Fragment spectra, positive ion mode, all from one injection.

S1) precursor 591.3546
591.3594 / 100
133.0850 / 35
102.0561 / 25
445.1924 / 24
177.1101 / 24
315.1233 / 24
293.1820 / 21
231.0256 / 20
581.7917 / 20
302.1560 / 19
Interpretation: Ion formula probably C26H55O14+. A better scan would help confirm this. Some main peaks are unassigned, so the spectrum may be mixed. It comes off at 2.9 min.

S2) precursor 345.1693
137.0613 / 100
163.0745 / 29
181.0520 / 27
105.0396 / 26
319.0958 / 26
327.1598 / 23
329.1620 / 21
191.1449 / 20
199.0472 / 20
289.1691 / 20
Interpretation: Likely formula C20H24O5 ([M+H]+, ion C20H25O5+). Some main peaks are unassigned, so the spectrum may be mixed. It comes off at 3.0 min.

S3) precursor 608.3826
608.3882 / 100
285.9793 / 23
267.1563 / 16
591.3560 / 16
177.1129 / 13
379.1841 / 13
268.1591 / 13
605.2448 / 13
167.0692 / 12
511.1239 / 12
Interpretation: Ion formula probably C26H58NO14+. A better scan would help confirm this. It comes off at 2.9 min.

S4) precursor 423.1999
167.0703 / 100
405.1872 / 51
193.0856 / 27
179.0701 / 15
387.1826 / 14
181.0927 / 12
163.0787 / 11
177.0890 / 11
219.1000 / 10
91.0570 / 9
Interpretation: Likely formula C22H30O8 ([M+H]+, ion C22H31O8+). Confidence 0.81. It comes off at 3.0 min.
Chance of each structure for C22H30O8 [M+H]+: 5,5'-Dimethoxysecoisolariciresinol, COc1cc(CC(CO)C(CO)Cc2cc(OC)c(O)c(OC)c2)cc(OC)c1O (0.29); 1,4-bis(3,4,5-trimethoxyphenyl)butane-1,4-diol, COc1cc(C(O)CCC(O)c2cc(OC)c(OC)c(OC)c2)cc(OC)c1OC (0.05); none of these (0.66)
Peak formulas, by exact mass: 405.1872: C22H29O7+ loss of H2O; 219.1000: C13H15O3+; 193.0856: C11H13O3+; 179.0701: C10H11O3+; 167.0703: C9H11O3+

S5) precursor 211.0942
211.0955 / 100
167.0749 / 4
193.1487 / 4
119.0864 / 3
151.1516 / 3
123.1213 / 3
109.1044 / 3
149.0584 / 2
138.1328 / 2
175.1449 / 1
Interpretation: Ion formula probably C9H16NaO4+. A better scan would help confirm this. It comes off at 3.1 min.

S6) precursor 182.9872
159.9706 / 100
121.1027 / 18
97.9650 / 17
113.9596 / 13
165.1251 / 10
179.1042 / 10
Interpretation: Reads as inorganic or metal-containing ion. Confidence 0.80. It comes off at 3.2 min.

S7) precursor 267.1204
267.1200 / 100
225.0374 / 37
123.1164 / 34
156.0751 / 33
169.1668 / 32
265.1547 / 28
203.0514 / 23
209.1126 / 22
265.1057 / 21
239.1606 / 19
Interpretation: Ion formula probably C12H20NaO5+. Another ion of the same compound would help confirm this. It comes off at 3.2 min.

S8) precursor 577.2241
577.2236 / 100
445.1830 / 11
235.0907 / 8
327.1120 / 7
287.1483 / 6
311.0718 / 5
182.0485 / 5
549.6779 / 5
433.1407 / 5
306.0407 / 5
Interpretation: Ion formula probably C27H38NaO12+. A better scan would help confirm this. It comes off at 3.0 min.

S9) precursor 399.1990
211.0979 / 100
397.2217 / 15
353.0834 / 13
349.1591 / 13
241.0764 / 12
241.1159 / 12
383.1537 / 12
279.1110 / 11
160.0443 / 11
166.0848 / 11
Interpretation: Ion formula probably C18H32NaO8+. Another ion of the same compound would help confirm this. It comes off at 3.1 min.

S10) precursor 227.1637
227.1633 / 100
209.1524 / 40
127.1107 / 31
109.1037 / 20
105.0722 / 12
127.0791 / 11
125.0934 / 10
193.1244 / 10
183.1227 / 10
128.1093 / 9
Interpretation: Likely formula C13H22O3 ([M+H]+, ion C13H23O3+). It comes off at 3.0 min.

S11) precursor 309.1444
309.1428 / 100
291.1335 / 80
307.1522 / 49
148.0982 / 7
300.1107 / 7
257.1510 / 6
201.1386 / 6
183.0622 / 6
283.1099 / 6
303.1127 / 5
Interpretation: Likely formula C15H20N2O5 ([M+H]+, ion C15H21N2O5+). A better scan would help confirm this. Confidence 0.78. It comes off at 3.2 min.
Peak formulas, by exact mass: 309.1428: precursor; 291.1335: C15H19N2O4+ loss of H2O; 201.1386: C13H17N2+

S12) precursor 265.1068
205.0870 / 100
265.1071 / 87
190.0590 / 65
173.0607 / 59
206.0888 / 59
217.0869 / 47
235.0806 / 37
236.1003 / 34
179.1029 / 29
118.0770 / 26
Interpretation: Likely formula C14H16O5 ([M+H]+, ion C14H17O5+). It comes off at 3.1 min.

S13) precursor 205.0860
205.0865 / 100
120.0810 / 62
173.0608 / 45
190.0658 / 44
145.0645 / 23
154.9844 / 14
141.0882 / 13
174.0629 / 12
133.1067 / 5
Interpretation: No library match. Formula: undetermined. Mass differences fit CH4O to 173.0608, C2H4O2 to 145.0645. It comes off at 3.1 min.

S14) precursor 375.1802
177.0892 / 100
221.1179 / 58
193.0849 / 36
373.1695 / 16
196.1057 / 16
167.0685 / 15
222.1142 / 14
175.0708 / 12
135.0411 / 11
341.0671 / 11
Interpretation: Likely formula C21H26O6 ([M+H]+, ion C21H27O6+). A better scan would help confirm this. Confidence 0.83. It comes off at 3.1 min.
Peak formulas, by exact mass: 221.1179: C13H17O3+; 193.0849: C11H13O3+; 177.0892: C11H13O2+; 167.0685: C9H11O3+

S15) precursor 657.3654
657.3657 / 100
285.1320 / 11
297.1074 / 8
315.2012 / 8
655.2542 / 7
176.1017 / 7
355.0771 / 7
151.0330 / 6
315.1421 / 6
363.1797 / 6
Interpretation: Ion formula probably C28H58NaO15+. Another ion of the same compound would help confirm this. It comes off at 3.0 min.

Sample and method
Sample origin: Homo sapiens
Instrument: maXis
Preparation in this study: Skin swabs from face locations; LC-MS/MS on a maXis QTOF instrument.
Run details: material: facial skin swab; time: day 14, 4 hours after use; treatment: Colgate facial cleanser
Title: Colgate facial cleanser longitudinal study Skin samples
